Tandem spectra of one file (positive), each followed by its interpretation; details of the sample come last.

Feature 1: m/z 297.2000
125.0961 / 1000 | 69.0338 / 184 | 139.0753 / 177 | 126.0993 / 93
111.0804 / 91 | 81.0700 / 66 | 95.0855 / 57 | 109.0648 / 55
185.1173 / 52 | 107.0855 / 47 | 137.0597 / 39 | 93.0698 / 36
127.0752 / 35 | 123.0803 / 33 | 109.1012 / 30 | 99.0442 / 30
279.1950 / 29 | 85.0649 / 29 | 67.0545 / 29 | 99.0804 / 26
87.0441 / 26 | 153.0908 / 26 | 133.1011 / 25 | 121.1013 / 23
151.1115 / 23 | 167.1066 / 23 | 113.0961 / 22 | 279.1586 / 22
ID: Fragments with one fitting formula: 95.0855 C7H11+, 81.0700 C6H9+. RT 3.0 min.

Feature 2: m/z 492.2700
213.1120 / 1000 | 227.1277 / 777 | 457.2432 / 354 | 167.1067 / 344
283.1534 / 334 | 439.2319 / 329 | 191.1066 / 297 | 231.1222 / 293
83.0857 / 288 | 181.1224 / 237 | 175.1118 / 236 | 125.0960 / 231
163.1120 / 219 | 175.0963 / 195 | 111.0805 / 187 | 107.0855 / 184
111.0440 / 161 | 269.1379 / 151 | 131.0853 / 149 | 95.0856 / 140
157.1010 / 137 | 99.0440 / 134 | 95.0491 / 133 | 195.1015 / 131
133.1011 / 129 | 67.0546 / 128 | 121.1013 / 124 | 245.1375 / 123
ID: Fragments with one fitting formula: 157.1010 C12H13+, 133.1011 C10H13+, 131.0853 C10H11+, 121.1013 C9H13+, 107.0855 C8H11+, 95.0856 C7H11+, 83.0857 C6H11+, 67.0546 C5H7+. RT 3.0 min.

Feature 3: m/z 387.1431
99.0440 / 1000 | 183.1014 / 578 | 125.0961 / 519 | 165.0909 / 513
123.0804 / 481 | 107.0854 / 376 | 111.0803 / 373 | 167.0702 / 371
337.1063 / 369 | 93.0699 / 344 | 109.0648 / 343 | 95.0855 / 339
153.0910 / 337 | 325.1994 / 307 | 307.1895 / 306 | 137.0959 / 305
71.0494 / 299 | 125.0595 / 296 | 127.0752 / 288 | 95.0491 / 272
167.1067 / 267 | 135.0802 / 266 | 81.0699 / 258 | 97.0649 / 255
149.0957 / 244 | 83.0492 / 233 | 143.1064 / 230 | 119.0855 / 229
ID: Ion formula probably C21H23O7+. RT 2.7 min.
Assigned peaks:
m/z 71.0494 C4H7O+
m/z 81.0699 C6H9+
m/z 83.0492 C5H7O+
m/z 93.0699 C7H9+
m/z 95.0491 C6H7O+
m/z 95.0855 C7H11+
m/z 97.0649 C6H9O+
m/z 99.0440 C5H7O2+
m/z 107.0854 C8H11+
m/z 109.0648 C7H9O+
m/z 111.0803 C7H11O+
m/z 119.0855 C9H11+
m/z 123.0804 C8H11O+
m/z 125.0595 C7H9O2+
m/z 125.0961 C8H13O+
m/z 127.0752 C7H11O2+
m/z 135.0802 C9H11O+
m/z 137.0959 C9H13O+
m/z 143.1064 C8H15O2+
m/z 149.0957 C10H13O+
m/z 153.0910 C9H13O2+
m/z 165.0909 C10H13O2+
m/z 167.0702 C9H11O3+
m/z 167.1067 C10H15O2+
m/z 183.1014 C10H15O3+
m/z 337.1063 C20H17O5+ (CH6O2 lost)

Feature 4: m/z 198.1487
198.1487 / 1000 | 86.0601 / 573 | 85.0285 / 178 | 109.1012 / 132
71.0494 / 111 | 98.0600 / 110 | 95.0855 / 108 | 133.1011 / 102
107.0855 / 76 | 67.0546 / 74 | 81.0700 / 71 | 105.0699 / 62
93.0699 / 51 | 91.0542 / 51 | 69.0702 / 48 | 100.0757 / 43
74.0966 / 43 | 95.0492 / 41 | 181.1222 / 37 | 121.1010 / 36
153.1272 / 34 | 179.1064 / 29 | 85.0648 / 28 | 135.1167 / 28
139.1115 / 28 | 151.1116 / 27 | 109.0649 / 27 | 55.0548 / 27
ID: Ion formula probably C11H20NO2+. RT 2.7 min.
Assigned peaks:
m/z 55.0548 C4H7+ (C7H13NO2 lost)
m/z 67.0546 C5H7+ (C6H13NO2 lost)
m/z 69.0702 C5H9+ (C6H11NO2 lost)
m/z 71.0494 C4H7O+ (C7H13NO lost)
m/z 74.0966 C4H12N+ (C7H8O2 lost)
m/z 81.0700 C6H9+ (C5H11NO2 lost)
m/z 85.0285 C4H5O2+ (C7H15N lost)
m/z 85.0648 C5H9O+ (C6H11NO lost)
m/z 86.0601 C4H8NO+ (C7H12O lost)
m/z 91.0542 C7H7+ (C4H13NO2 lost)
m/z 93.0699 C7H9+ (C4H11NO2 lost)
m/z 95.0492 C6H7O+ (C5H13NO lost)
m/z 95.0855 C7H11+ (C4H9NO2 lost)
m/z 98.0600 C5H8NO+ (C6H12O lost)
m/z 100.0757 C5H10NO+ (C6H10O lost)
m/z 105.0699 C8H9+ (C3H11NO2 lost)
m/z 107.0855 C8H11+ (C3H9NO2 lost)
m/z 109.0649 C7H9O+ (C4H11NO lost)
m/z 109.1012 C8H13+ (C3H7NO2 lost)
m/z 121.1010 C9H13+ (C2H7NO2 lost)
m/z 133.1011 C10H13+ (CH7NO2 lost)
m/z 135.1167 C10H15+ (CH5NO2 lost)
m/z 139.1115 C9H15O+ (C2H5NO lost)
m/z 151.1116 C10H15O+ (CH5NO lost)
m/z 153.1272 C10H17O+ (CH3NO lost)
m/z 181.1222 C11H17O2+ (NH3 lost)
m/z 198.1487 precursor

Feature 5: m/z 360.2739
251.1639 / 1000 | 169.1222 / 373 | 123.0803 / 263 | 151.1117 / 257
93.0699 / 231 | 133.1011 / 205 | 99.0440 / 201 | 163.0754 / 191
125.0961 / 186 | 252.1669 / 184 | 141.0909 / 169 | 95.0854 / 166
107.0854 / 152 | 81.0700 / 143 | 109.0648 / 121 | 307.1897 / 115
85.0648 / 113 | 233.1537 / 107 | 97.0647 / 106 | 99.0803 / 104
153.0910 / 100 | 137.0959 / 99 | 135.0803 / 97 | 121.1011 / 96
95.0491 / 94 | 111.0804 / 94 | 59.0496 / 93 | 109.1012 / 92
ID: Ion C19H38NO5+, likely [M+NH4]+ of C19H34O5; structure open. A better scan would help confirm this. RT 2.9 min.
Assigned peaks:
m/z 59.0496 C3H7O+
m/z 81.0700 C6H9+
m/z 85.0648 C5H9O+
m/z 93.0699 C7H9+
m/z 95.0491 C6H7O+
m/z 95.0854 C7H11+
m/z 97.0647 C6H9O+
m/z 99.0440 C5H7O2+
m/z 99.0803 C6H11O+
m/z 107.0854 C8H11+
m/z 109.0648 C7H9O+
m/z 109.1012 C8H13+
m/z 111.0804 C7H11O+
m/z 121.1011 C9H13+
m/z 123.0803 C8H11O+
m/z 125.0961 C8H13O+
m/z 133.1011 C10H13+
m/z 135.0803 C9H11O+
m/z 137.0959 C9H13O+
m/z 141.0909 C8H13O2+
m/z 151.1117 C10H15O+
m/z 153.0910 C9H13O2+
m/z 163.0754 C10H11O2+ (C9H27NO3 lost)
m/z 169.1222 C10H17O2+ (C9H21NO3 lost)

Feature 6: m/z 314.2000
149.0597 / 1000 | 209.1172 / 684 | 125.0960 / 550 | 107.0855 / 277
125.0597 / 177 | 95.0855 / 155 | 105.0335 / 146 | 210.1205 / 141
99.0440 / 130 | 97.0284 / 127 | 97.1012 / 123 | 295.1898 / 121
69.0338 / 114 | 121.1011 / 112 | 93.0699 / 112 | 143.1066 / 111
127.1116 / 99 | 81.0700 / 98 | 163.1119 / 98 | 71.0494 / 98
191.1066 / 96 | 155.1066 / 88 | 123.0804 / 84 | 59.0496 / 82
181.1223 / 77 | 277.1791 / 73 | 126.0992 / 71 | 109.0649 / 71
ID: Fragments with one fitting formula: 121.1011 C9H13+, 107.0855 C8H11+, 97.1012 C7H13+, 95.0855 C7H11+, 93.0699 C7H9+, 81.0700 C6H9+, 59.0496 C3H7O+. RT 2.8 min.

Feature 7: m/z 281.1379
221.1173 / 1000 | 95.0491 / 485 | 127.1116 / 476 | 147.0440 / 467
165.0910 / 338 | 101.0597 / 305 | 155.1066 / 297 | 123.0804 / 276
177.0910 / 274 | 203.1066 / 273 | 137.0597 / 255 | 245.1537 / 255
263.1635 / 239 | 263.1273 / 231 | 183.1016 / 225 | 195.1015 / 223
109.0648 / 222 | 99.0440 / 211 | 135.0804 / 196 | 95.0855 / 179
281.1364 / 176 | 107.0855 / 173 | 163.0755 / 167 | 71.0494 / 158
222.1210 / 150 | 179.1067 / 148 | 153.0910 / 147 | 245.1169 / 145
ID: Ion C15H21O5+, likely [M+H]+ of C15H20O5; structure open. RT 2.7 min.
Chance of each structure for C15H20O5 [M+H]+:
31% Phaseic acid, CC(C=CC1(O)C2(C)COC1(C)CC(=O)C2)=CC(=O)O
69% other
Assigned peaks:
m/z 71.0494 C4H7O+
m/z 95.0491 C6H7O+ (C9H14O4 lost)
m/z 95.0855 C7H11+ (C8H10O5 lost)
m/z 99.0440 C5H7O2+ (C10H14O3 lost)
m/z 101.0597 C5H9O2+ (C10H12O3 lost)
m/z 107.0855 C8H11+ (C7H10O5 lost)
m/z 109.0648 C7H9O+ (C8H12O4 lost)
m/z 123.0804 C8H11O+ (C7H10O4 lost)
m/z 127.1116 C8H15O+ (C7H6O4 lost)
m/z 135.0804 C9H11O+ (C6H10O4 lost)
m/z 137.0597 C8H9O2+ (C7H12O3 lost)
m/z 147.0440 C9H7O2+ (C6H14O3 lost)
m/z 153.0910 C9H13O2+ (C6H8O3 lost)
m/z 155.1066 C9H15O2+ (C6H6O3 lost)
m/z 163.0755 C10H11O2+ (C5H10O3 lost)
m/z 165.0910 C10H13O2+ (C5H8O3 lost)
m/z 177.0910 C11H13O2+ (C4H8O3 lost)
m/z 179.1067 C11H15O2+ (C4H6O3 lost)
m/z 183.1016 C10H15O3+ (C5H6O2 lost)
m/z 195.1015 C11H15O3+ (C4H6O2 lost)
m/z 203.1066 C13H15O2+ (C2H6O3 lost)
m/z 221.1173 C13H17O3+ (C2H4O2 lost)
m/z 245.1169 C15H17O3+ (2 H2O lost)
m/z 263.1273 C15H19O4+ (H2O lost)
m/z 281.1364 precursor

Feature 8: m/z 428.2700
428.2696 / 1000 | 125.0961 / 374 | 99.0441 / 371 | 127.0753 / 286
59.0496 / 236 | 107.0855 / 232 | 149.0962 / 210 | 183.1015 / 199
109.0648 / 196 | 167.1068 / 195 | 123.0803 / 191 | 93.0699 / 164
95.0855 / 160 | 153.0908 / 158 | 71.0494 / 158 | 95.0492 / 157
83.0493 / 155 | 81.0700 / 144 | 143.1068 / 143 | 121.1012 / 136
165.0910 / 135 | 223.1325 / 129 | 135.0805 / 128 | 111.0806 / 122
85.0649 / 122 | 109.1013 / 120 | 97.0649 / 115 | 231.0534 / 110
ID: Fragments with one fitting formula: 121.1012 C9H13+, 109.1013 C8H13+, 107.0855 C8H11+, 95.0855 C7H11+, 93.0699 C7H9+, 81.0700 C6H9+, 59.0496 C3H7O+. RT 2.8 min.

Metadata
Source: Homo sapiens
Mass spectrometer: Q Exactive
Sample: method: C18 reverse phase, positive ESI, Q Exactive; time: day 1; extract: ethanol-water (9:1); material: oral cavity swab
